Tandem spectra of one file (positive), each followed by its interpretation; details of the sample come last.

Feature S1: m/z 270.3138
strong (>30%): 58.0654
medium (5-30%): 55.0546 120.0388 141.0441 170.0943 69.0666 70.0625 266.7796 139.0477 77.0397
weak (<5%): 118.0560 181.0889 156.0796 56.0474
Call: Ion formula probably C18H40N+. Class: Organonitrogen compounds. Estimated probability 0.89. Observed at 2.5 min.
Peak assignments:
  m/z 55.0546 C4H7+
  m/z 58.0654 C3H8N+

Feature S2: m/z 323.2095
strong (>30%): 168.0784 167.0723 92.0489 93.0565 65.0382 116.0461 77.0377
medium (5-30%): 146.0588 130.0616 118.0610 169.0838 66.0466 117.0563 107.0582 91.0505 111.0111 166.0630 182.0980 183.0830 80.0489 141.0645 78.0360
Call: No confident match or formula. Observed at 2.6 min.

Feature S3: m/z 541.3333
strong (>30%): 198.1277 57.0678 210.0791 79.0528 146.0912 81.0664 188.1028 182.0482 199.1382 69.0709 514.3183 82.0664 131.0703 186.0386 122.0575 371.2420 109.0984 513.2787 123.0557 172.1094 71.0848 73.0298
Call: Small ions: 82.0664 C5H8N+, 73.0298 C3H5O2+, 71.0848 C5H11+, 69.0709 C5H9+. Observed at 2.7 min.

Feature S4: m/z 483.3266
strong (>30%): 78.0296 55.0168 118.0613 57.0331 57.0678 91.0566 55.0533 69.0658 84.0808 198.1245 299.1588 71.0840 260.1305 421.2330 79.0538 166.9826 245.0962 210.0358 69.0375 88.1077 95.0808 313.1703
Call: Small ions: 84.0808 C5H10N+, 71.0840 C5H11+, 57.0331 C3H5O+, 55.0533 C4H7+, 55.0168 C3H3O+. Commonly read as 84.0808 (lysine or pipecolate immonium), though other structures fit. Observed at 2.8 min.

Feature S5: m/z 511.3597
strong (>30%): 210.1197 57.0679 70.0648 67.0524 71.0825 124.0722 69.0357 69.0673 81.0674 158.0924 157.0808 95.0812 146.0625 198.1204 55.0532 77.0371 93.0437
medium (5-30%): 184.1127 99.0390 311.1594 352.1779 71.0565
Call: Small ions: 70.0648 C4H8N+, 55.0532 C4H7+. Commonly read as 70.0648 (proline immonium), though other structures fit. Observed at 2.9 min.

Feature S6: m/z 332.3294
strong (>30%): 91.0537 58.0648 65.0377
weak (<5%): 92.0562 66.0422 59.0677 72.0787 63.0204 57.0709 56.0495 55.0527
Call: Likely Benzyl-dimethyl-tetradecylammonium, CCCCCCCCCCCCCC[N+](C)(C)Cc1ccccc1 or a close isomer (C23H42N, [M]+). Class: Benzene and substituted derivatives. Estimated probability 0.89. Observed at 3.0 min.
Chance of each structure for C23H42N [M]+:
  Benzyl-dimethyl-tetradecylammonium, CCCCCCCCCCCCCC[N+](C)(C)Cc1ccccc1, p=89%
  not listed, p=11%
Peak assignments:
  m/z 58.0648 C3H8N+
  m/z 65.0377 C5H5+
  m/z 91.0537 C7H7+

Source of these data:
Source: Antarctic bacteria
Mass spectrometer: Agilent QTOF
Preparation in this study: In situ ethyl acetate extraction of 7-day cultures at 15 °C, dried, resuspended in methanol; 1 µL on Zorbax C8 RRHD column, water/acetonitrile gradient, Agilent QTOF MS/MS at 20 eV.
Study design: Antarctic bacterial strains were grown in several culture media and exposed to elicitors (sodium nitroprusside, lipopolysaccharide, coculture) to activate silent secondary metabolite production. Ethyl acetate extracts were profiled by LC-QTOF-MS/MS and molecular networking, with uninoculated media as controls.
Medium: YES
Data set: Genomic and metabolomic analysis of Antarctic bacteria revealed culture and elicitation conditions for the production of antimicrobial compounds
Keywords: Metabolome, Antarctic, Bacteria
